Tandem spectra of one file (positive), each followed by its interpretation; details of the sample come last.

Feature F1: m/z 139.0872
{"mzs": [93.046, 95.060, 109.077, 111.092, 113.962, 121.046, 121.076, 122.080, 139.087], "intensities": [5, 3, 5, 3, 3, 9, 15, 4, 100], "assignment": ["C5H5N2+ loss of C2H6O", "C5H7N2+ loss of C2H4O", "C6H9N2+ loss of CH2O", "C6H11N2+ loss of CO", "", "", "C7H9N2+ loss of H2O", "", "C7H11N2O+ (precursor)"]}
Which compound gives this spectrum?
C7H11N2O+; most likely C7H10N2O as [M+H]+. No structure assigned. Retention 3.8 min.

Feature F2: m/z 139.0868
{"mzs": [99.061, 109.076, 110.070, 116.003, 120.029, 121.076, 122.081, 137.108, 139.087], "intensities": [5, 30, 17, 8, 7, 54, 27, 11, 100], "assignment": ["", "C6H9N2+ loss of CH2O", "", "", "", "C7H9N2+ loss of H2O", "", "", "C7H11N2O+ (precursor)"]}
Identity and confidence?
C7H11N2O+; most likely C7H10N2O as [M+H]+. No structure assigned. This scan alone may not settle the call. Retention 3.8 min.
Chance of each structure for C7H10N2O [M+H]+: N-[(Z)-(4-methyl-1H-pyridin-2-ylidene)methyl]hydroxylamine, CC1=CC(=CNO)NC=C1 (0.30); 3-(2-methyl-1H-imidazol-5-yl)prop-2-en-1-ol, Cc1ncc(C=CCO)[nH]1 (0.07); (5-ethenyl-1-methylimidazol-2-yl)methanol, C=Cc1cnc(CO)n1C (0.06); something else (0.57)

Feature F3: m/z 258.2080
{"mzs": [86.097, 107.039, 109.102, 127.051, 127.112, 128.114, 132.101, 141.962, 165.998, 171.102, 173.035, 174.078, 198.061, 211.052, 229.156, 248.101, 248.144, 258.210], "intensities": [82, 4, 5, 4, 31, 7, 100, 4, 6, 5, 5, 6, 5, 5, 4, 5, 5, 5], "assignment": ["C5H12N+", "", "C8H13+", "", "C8H15O+", "", "C6H14NO2+", "", "", "C9H15O3+ loss of C5H13N", "", "", "", "", "", "", "", ""]}
What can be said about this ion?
Tentatively Leu-C8:0, CCCCCCCC(=O)NC(CC(C)C)C(=O)O or a related isomer (C14H27NO3, [M+H]+). Class: Carboxylic acids and derivatives. This scan alone may not settle the call. Retention 3.8 min.
Chance of each structure for C14H27NO3 [M+H]+: Leu-C8:0, CCCCCCCC(=O)NC(CC(C)C)C(=O)O (0.28); something else (0.72)

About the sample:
Acquired on: maXis 4G
Run type: blank
Data set: AMG Bloom Attack
Accession: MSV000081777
